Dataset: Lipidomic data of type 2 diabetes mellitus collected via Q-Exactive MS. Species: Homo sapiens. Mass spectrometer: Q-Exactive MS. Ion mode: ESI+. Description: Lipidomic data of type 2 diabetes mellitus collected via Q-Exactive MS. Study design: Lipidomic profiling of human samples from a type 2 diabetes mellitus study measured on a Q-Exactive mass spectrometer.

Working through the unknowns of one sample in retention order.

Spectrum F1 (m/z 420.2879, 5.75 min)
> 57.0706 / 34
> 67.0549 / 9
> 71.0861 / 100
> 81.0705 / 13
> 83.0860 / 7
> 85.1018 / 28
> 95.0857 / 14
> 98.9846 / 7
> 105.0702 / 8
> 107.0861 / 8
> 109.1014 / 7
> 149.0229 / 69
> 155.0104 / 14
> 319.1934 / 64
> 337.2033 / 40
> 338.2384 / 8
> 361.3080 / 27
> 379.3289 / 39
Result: By mass alone: 109.1014 C8H13+, 107.0861 C8H11+, 105.0702 C8H9+, 95.0857 C7H11+, 85.1018 C6H13+, 83.0860 C6H11+, 81.0705 C6H9+, 71.0861 C5H11+. No confident formula. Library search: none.

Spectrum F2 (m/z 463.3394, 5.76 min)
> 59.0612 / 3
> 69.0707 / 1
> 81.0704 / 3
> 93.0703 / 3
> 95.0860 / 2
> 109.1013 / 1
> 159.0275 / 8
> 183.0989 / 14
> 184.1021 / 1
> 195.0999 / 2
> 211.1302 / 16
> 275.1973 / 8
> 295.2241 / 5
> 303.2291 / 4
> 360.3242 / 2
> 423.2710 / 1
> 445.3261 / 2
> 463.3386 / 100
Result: By mass alone: 109.1013 C8H13+, 95.0860 C7H11+, 93.0703 C7H9+, 81.0704 C6H9+. No confident formula. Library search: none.

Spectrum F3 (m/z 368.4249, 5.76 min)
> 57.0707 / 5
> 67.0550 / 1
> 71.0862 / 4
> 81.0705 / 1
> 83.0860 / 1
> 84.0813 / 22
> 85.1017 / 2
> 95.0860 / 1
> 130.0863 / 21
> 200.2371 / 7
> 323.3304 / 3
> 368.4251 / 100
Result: C25H54N+; most likely C25H53N as [M+H]+. No structure assigned.

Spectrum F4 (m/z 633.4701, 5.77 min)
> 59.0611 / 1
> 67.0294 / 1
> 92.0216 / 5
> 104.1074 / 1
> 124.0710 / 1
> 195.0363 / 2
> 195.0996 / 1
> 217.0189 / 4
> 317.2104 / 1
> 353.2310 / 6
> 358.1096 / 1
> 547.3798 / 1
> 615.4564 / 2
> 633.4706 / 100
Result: By mass alone: 104.1074 C5H14NO+, 67.0294 C3H3N2+. Often a marker: 104.1074 (choline); isomers are possible. No confident formula. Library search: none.

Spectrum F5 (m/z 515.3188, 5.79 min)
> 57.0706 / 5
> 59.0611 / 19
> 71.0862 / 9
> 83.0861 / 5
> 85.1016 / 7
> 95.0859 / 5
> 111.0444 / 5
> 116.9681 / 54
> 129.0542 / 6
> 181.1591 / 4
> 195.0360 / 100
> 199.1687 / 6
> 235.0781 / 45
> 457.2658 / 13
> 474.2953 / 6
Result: By mass alone: 95.0859 C7H11+, 85.1016 C6H13+, 83.0861 C6H11+, 71.0862 C5H11+. No confident formula. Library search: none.

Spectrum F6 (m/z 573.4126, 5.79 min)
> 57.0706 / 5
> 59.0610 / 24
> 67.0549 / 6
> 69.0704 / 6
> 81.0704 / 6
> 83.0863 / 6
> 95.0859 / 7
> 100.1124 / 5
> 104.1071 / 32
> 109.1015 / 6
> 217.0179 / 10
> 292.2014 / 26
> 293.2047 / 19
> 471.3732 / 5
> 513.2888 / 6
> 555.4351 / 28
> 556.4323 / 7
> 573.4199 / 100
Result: By mass alone: 109.1015 C8H13+, 104.1071 C5H14NO+, 100.1124 C6H14N+, 95.0859 C7H11+, 83.0863 C6H11+, 81.0704 C6H9+, 69.0704 C5H9+, 67.0549 C5H7+, 59.0610 C2H7N2+. Often a marker: 104.1071 (choline); isomers are possible. No confident formula. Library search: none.

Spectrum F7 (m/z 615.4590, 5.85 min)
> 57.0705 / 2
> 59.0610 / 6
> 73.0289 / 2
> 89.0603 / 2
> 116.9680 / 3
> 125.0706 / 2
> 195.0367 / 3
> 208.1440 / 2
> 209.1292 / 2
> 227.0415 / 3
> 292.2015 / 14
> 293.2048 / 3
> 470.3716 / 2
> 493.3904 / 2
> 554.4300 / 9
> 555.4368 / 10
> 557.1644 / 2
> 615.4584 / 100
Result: Best ion formula, uncertain: C36H64NaO6+. This scan alone may not settle the call.

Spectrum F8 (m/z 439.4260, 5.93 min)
> 58.0660 / 82 (C3H8N+)
> 59.0611 / 7 (C2H7N2+)
> 69.0705 / 4 (C5H9+)
> 81.0705 / 9 (C6H9+)
> 82.0655 / 10 (C5H8N+)
> 84.0813 / 8 (C5H10N+)
> 92.0229 / 4
> 98.0969 / 14 (C6H12N+)
> 99.0921 / 91 (C5H11N2+)
> 123.1170 / 4 (C9H15+)
> 130.0865 / 4 (C6H12NO2+)
> 140.1433 / 21 (C9H18N+)
> 141.1383 / 4 (C8H17N2+)
> 155.1544 / 4 (C9H19N2+)
> 439.4251 / 100 (C27H55N2O2+ (precursor))
Result: Best ion formula, uncertain: C27H55N2O2+.

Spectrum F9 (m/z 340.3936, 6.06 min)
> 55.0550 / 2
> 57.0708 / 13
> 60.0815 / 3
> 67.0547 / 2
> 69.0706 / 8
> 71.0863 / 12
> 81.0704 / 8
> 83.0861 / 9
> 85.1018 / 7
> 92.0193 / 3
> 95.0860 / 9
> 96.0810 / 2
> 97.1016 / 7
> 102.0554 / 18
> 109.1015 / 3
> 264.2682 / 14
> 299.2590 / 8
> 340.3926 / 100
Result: By mass alone: 109.1015 C8H13+, 102.0554 C4H8NO2+, 97.1016 C7H13+, 96.0810 C6H10N+, 95.0860 C7H11+, 85.1018 C6H13+, 83.0861 C6H11+, 81.0704 C6H9+, 71.0863 C5H11+, 69.0706 C5H9+, 67.0547 C5H7+. No confident formula. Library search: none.

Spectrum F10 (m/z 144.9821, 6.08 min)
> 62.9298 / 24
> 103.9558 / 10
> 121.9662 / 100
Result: Likely inorganic or metal-containing ion.

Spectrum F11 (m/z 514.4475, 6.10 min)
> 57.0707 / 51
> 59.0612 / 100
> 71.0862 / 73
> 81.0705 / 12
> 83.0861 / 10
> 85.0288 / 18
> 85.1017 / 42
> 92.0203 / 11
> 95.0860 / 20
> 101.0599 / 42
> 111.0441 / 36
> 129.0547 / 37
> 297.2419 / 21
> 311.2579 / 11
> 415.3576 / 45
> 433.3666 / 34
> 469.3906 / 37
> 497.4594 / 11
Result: Neutral losses: C2H7N to 469.3906. By mass alone: 129.0547 C6H9O3+, 111.0441 C6H7O2+, 101.0599 C5H9O2+, 95.0860 C7H11+, 85.1017 C6H13+, 85.0288 C4H5O2+, 83.0861 C6H11+, 81.0705 C6H9+, 71.0862 C5H11+. No confident formula. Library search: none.

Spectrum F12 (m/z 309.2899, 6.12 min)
> 55.0550 / 5 (C4H7+)
> 61.0404 / 9
> 67.0549 / 15 (C5H7+)
> 69.0706 / 15 (C5H9+)
> 73.0403 / 4 (C2H5N2O+)
> 81.0705 / 27 (C6H9+)
> 83.0861 / 13 (C6H11+)
> 92.0234 / 11
> 95.0860 / 34 (C7H11+)
> 97.1018 / 16 (C7H13+)
> 109.1015 / 20 (C8H13+)
> 123.1172 / 4 (C9H15+ (C10H22N2O lost))
> 266.2838 / 100
> 267.2878 / 9
> 309.2894 / 38 (C19H37N2O+ (precursor))
Result: Composition C19H37N2O+; not identified further. Likely class: Carboximidic acids and derivatives.

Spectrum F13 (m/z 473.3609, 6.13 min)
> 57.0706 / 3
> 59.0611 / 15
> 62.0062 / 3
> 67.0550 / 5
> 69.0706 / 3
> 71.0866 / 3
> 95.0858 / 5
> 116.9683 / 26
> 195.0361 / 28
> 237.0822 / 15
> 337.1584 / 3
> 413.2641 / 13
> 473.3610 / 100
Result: By mass alone: 95.0858 C7H11+, 69.0706 C5H9+. No confident formula. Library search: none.

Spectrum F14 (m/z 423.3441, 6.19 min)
> 57.0706 / 7 (C4H9+)
> 67.0550 / 10 (C5H7+)
> 69.0706 / 4 (C5H9+)
> 71.0863 / 9 (C5H11+)
> 73.0292 / 3 (C3H5O2+)
> 81.0704 / 12 (C6H9+)
> 83.0862 / 8 (C6H11+)
> 89.0604 / 7
> 95.0857 / 11 (C7H11+)
> 97.1016 / 7 (C7H13+)
> 107.0857 / 3 (C8H11+)
> 109.1016 / 8 (C8H13+)
> 112.0484 / 7
> 123.1166 / 3 (C9H15+)
> 127.0163 / 3
> 133.0856 / 3
> 405.3732 / 12
> 423.3442 / 100 (C24H48NaO4+ (precursor))
Result: Best ion formula, uncertain: C24H48NaO4+.

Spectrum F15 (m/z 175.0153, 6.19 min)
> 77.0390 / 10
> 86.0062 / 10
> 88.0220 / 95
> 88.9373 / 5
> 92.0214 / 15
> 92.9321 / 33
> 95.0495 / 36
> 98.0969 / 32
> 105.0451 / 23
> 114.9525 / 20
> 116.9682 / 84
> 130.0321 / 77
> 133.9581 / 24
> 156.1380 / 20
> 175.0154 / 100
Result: Best ion formula, uncertain: C6H8O4P+. This spectrum alone may not be enough to confirm it. Much of the strong signal is not assigned to this ion.

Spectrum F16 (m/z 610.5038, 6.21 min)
> 67.0549 / 67 (C5H7+)
> 69.0708 / 36 (C5H9+)
> 81.0705 / 100 (C6H9+)
> 83.0860 / 31 (C6H11+)
> 92.0225 / 21
> 93.0705 / 28 (C7H9+)
> 95.0860 / 90 (C7H11+)
> 97.1015 / 23 (C7H13+)
> 107.0859 / 26 (C8H11+)
> 109.1016 / 36 (C8H13+)
> 119.0855 / 24 (C9H11+)
> 121.1012 / 57 (C9H13+)
> 123.1167 / 25 (C9H15+)
> 195.0361 / 21
> 279.2307 / 48
> 389.3408 / 21
> 557.4562 / 59 (C36H61O4+ (2 H2O + NH3 lost))
> 575.4669 / 84 (C36H63O5+ (H2O + NH3 lost))
Result: Best ion formula, uncertain: C36H68NO6+.

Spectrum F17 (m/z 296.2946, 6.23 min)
> 55.0550 / 1 (C4H7+)
> 57.0706 / 2 (C4H9+)
> 58.0659 / 3 (C3H8N+)
> 69.0705 / 3 (C5H9+)
> 71.0861 / 2 (C5H11+)
> 81.0703 / 1 (C6H9+)
> 83.0860 / 2 (C6H11+)
> 86.0969 / 12 (C5H12N+)
> 95.0860 / 2 (C7H11+)
> 97.1014 / 2 (C7H13+ (C12H25NO lost))
> 254.2837 / 19
> 296.2944 / 100 (C19H38NO+ (precursor))
Result: Composition C19H38NO+; not identified further.

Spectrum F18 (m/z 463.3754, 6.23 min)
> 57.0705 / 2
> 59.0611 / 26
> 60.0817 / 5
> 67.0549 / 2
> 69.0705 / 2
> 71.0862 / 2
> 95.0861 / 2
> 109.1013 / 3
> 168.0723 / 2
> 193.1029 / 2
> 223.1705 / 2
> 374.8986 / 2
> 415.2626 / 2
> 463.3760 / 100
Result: Best ion formula, uncertain: C27H52NaO4+. Another ion of the same compound would help confirm this.

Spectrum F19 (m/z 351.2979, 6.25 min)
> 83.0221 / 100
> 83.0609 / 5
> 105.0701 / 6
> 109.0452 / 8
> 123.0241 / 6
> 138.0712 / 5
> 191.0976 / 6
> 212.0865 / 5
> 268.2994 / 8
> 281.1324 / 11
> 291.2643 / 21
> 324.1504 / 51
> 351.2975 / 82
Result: By mass alone: 105.0701 C8H9+, 83.0609 C4H7N2+. No confident formula. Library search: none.

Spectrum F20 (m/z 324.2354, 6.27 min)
> 69.0706 / 20 (C5H9+)
> 83.0861 / 11 (C6H11+)
> 95.0856 / 5 (C7H11+)
> 109.1013 / 7 (C8H13+)
> 112.0759 / 100 (C6H10NO+)
> 123.1169 / 18 (C9H15+)
> 146.0632 / 32 (C6H12NOS+ (C13H22 lost))
> 240.2683 / 12
> 324.2351 / 47 (C19H34NOS+ (precursor))
Result: Best ion formula, uncertain: C19H34NOS+.

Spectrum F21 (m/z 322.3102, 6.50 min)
> 57.9961 / 2
> 69.0705 / 12 (C5H9+)
> 71.0863 / 3 (C5H11+)
> 81.0705 / 4 (C6H9+)
> 81.8855 / 2
> 82.0100 / 2
> 83.0858 / 4 (C6H11+)
> 86.0970 / 25 (C5H12N+)
> 91.9174 / 2
> 95.0859 / 5 (C7H11+)
> 100.8926 / 2
> 109.1016 / 3 (C8H13+)
> 112.0759 / 25 (C6H10NO+)
> 112.8979 / 2
> 151.1475 / 3
> 154.1223 / 3 (C9H16NO+ (C12H24 lost))
> 322.3105 / 100 (C21H40NO+ (precursor))
Result: A weak lead: FA 16:1 amide of piperidine, C21H39NO, [M+H]+.

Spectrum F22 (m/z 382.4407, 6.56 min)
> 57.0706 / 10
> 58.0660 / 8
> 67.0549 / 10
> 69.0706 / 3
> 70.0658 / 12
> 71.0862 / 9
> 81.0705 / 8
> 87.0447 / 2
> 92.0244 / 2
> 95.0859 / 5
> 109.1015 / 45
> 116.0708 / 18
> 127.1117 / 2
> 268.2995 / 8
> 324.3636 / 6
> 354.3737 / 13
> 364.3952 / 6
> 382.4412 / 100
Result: Composition C26H56N+; not identified further.

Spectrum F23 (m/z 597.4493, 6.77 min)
> 59.0611 / 4
> 67.0549 / 4 (C5H7+)
> 69.0706 / 4 (C5H9+)
> 81.0704 / 8 (C6H9+)
> 83.0858 / 2 (C6H11+)
> 93.0705 / 3 (C7H9+)
> 95.0861 / 4 (C7H11+)
> 97.1016 / 2 (C7H13+)
> 121.1017 / 3 (C9H13+)
> 189.1253 / 2 (C11H18NaO+)
> 217.0179 / 10
> 219.1349 / 2
> 300.2076 / 3 (C18H29NaO2+•)
> 318.2154 / 7
> 404.3120 / 6
> 565.3853 / 8
> 578.4876 / 1
> 597.4497 / 100 (C36H62NaO5+ (precursor))
Result: Best ion formula, uncertain: C36H62NaO5+. Another ion of the same compound would help confirm this.

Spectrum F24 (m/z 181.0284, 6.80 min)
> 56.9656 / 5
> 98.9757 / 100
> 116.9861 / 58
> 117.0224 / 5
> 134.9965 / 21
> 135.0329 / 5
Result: Likely inorganic or metal-containing ion.

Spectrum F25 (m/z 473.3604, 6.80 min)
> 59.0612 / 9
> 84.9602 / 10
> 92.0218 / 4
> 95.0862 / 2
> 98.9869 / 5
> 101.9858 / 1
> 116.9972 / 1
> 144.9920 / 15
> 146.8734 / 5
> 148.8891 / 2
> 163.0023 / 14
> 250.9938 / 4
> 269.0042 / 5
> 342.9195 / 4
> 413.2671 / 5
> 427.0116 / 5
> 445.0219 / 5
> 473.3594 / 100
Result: By mass alone: 95.0862 C7H11+. No confident formula. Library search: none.
